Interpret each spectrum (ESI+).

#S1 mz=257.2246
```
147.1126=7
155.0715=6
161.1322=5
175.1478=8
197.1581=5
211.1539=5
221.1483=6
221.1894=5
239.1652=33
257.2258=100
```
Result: No confident match or formula. It comes off at 18.5 min.

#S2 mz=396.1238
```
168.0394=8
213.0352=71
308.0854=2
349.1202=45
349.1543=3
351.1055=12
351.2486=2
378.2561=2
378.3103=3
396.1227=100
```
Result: Precursor loses CH3NO to 351.1055. By mass alone: 168.0394 C6H6N3O3+. It comes off at 18.5 min.

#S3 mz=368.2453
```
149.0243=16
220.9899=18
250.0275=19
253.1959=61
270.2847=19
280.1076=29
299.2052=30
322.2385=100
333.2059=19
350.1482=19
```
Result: Precursor loses CH2O2 to 322.2385. The ion is C20H34NO5+. This scan alone may not settle the call. Confidence 0.90. It comes off at 18.5 min.

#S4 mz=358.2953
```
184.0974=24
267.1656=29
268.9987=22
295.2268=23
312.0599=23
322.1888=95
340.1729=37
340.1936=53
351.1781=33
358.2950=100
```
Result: No confident match or formula. It comes off at 18.6 min.

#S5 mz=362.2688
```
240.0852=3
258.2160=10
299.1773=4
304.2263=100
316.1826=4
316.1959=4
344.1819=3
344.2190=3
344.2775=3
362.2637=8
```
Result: Ion formula probably C22H36NO3+. Confidence 0.89. It comes off at 18.7 min.

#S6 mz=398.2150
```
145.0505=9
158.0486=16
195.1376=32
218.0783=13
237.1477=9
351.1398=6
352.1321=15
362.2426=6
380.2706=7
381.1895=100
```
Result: Precursor loses NH3 to 381.1895, C8H13NO5 to 195.1376. Ion formula probably C20H32NO7+. Confidence 0.58. It comes off at 18.8 min.

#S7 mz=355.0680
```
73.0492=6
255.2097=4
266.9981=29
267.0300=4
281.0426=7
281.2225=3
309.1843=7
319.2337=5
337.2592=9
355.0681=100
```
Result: Reads as siloxane background ion. This scan alone may not settle the call. Confidence 0.93. It comes off at 18.9 min.

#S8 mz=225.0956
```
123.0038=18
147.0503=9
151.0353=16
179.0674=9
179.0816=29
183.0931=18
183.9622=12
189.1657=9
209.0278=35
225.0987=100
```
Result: Precursor loses C6H6 to 147.0503. It comes off at 18.9 min.

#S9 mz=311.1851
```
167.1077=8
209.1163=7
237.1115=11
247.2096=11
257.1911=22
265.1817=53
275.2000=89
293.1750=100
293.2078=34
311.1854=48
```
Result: Precursor loses H2O to 293.1750, CH2O2 to 265.1817. Ion formula probably C17H27O5+. This spectrum alone may not be enough to confirm it. Confidence 0.64. It comes off at 18.9 min.

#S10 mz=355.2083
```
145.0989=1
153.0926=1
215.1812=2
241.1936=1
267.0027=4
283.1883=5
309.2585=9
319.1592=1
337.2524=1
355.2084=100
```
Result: Ion formula probably C17H32NaO6+. Another ion of the same compound would help confirm this. It comes off at 19.0 min.

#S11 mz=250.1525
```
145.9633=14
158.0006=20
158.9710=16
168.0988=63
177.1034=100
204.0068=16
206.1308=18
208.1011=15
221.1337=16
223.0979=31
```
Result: Not annotated. It comes off at 19.1 min.

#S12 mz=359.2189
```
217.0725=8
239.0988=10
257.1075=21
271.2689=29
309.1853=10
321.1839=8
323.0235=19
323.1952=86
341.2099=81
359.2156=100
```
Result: Precursor loses H2O to 341.2099. It comes off at 19.2 min.

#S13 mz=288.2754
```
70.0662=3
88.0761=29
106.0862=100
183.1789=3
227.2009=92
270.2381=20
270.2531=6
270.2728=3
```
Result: By mass alone: 88.0761 C4H10NO+. It comes off at 19.3 min.

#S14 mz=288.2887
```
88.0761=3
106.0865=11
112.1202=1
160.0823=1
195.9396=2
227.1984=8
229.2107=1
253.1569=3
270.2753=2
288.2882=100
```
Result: Ion formula probably C17H38NO2+. Another ion of the same compound would help confirm this. It comes off at 19.4 min.

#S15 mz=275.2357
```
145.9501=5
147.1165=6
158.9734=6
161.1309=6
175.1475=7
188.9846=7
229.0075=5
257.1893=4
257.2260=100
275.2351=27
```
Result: Precursor loses H2O to 257.2260. Ion C19H31O+, likely [M+H]+ of C19H30O; structure open. Confidence 0.83. It comes off at 19.5 min.

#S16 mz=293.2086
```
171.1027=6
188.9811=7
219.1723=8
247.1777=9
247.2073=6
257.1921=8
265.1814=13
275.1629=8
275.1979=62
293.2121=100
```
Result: Precursor loses H2O to 275.1979. Ion formula probably C18H29O3+. It comes off at 19.5 min.

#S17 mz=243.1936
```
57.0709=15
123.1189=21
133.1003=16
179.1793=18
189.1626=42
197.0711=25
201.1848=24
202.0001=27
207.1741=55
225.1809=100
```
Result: Precursor loses 2 H2O to 207.1741, C2H2O to 201.1848, 3 H2O to 189.1626, CH2O2 + H2O to 179.1793. It comes off at 19.6 min.

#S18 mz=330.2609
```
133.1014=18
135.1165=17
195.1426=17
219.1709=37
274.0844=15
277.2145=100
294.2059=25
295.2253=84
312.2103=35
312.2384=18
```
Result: Precursor loses H2O + NH3 to 295.2253. Ion C18H36NO4+, likely [M+NH4]+ of C18H32O4; structure open. This scan alone may not settle the call. Confidence 0.78. It comes off at 19.6 min.

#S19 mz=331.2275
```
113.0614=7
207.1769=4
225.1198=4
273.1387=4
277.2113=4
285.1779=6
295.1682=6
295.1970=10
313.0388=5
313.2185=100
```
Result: Precursor loses H2O to 313.2185. Ion formula probably C21H31O3+. Confidence 0.63. It comes off at 19.6 min.

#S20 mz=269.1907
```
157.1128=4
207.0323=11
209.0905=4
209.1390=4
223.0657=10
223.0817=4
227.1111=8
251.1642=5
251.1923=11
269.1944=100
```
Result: No annotation. It comes off at 19.9 min.

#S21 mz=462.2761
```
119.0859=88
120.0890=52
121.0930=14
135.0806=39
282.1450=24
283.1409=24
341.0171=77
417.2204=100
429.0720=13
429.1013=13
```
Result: Precursor loses C2H7N to 417.2204. By mass alone: 119.0859 C9H11+. It comes off at 20.0 min.

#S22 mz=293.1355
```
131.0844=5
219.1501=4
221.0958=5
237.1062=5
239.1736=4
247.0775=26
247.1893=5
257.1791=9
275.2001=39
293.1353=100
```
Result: Precursor loses C6H10O5 to 131.0844. It comes off at 20.1 min.

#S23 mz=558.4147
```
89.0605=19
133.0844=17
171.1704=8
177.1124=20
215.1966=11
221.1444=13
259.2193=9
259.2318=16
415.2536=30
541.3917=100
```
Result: Precursor loses NH3 to 541.3917. [M+NH4]+ of C27H56O10; best candidate, uncertain: CCCCCCCCCOCCOCCOCCOCCOCCOCCOCCOCCOCCO. Confidence 0.52. It comes off at 20.2 min.
Structure candidates for C27H56O10 [M+NH4]+, most likely first: CCCCCCCCCOCCOCCOCCOCCOCCOCCOCCOCCOCCO, p=52%; other, p=48%

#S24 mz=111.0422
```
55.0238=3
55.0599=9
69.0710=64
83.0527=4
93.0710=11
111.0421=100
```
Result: Not annotated. It comes off at 20.3 min.

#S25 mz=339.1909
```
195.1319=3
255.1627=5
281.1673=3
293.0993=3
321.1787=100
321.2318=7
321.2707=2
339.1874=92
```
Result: Formula candidates: C17H27N2O5+ (score 0.89, explains 54%). The first would be C17H26N2O5 as [M+H]+. It comes off at 20.3 min.

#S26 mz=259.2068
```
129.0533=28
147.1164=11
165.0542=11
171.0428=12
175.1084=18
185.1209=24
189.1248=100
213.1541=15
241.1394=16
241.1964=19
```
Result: Precursor loses H2O to 241.1964. It comes off at 20.4 min.

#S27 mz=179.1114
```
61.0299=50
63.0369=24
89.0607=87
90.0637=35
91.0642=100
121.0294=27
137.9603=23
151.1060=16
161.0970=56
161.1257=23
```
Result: By mass alone: 89.0607 C4H9O2+. Possible markers: 89.0607 (polyethylene glycol unit). It comes off at 20.6 min.

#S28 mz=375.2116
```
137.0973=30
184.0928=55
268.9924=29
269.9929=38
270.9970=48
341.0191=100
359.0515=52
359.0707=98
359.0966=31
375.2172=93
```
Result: By mass alone: 137.0973 C9H13O+. It comes off at 20.8 min.

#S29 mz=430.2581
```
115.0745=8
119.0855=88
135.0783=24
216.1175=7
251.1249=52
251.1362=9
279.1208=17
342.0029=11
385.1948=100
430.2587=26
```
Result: Ion formula probably C18H41NO8P+. Another ion of the same compound would help confirm this. It comes off at 21.0 min.

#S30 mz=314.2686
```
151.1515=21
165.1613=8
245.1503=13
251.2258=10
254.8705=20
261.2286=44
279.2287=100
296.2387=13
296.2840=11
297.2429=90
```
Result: Precursor loses NH3 to 297.2429. Ion formula probably C18H36NO3+. It comes off at 21.0 min.

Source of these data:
Mass spectrometer: TripleTOF 5600
Study design: Aspergillus sydowii was grown at optimal (1 M) and saturated (5.13 M) NaCl to study the metabolome under hypersaline stress. Culture supernatants were compared with their matching salt media controls without the fungus.
Sample metadata: run type: pooled QC; method: TripleTOF 5600+ positive, Phenyl-Hexyl nanoLC
Title: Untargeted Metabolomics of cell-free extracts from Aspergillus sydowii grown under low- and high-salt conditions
Tags: untargeted metabolomics, exometabolome, aspergillus
Accession: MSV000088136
